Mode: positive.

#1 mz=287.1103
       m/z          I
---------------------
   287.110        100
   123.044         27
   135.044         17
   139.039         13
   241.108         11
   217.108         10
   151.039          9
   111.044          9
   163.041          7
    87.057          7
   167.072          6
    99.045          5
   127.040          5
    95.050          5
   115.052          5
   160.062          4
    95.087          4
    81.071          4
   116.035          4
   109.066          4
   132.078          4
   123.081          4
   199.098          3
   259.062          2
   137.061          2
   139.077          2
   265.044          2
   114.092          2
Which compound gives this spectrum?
Tentative composition C11H20NaO7+. This scan alone may not settle the call. RT 1.6 min.
Peak formulas, by exact mass: 287.110 = C11H20NaO7+ precursor; 217.108 = C10H17O5+ (loss of CH3NaO2); 151.039 = C8H7O3+; 139.039 = C7H7O3+; 137.061 = C8H9O2+; 135.044 = C8H7O2+; 123.081 = C8H11O+; 123.044 = C7H7O2+; 111.044 = C6H7O2+; 99.045 = C5H7O2+; 95.087 = C7H11+; 81.071 = C6H9+

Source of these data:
Listed for the study as a whole: Homo sapiens, environmental samples
Mass spectrometer: Orbitrap (Q-Exactive)
Study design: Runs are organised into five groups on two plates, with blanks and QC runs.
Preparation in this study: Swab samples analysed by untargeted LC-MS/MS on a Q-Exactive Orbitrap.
Sample metadata: material: swab
Repository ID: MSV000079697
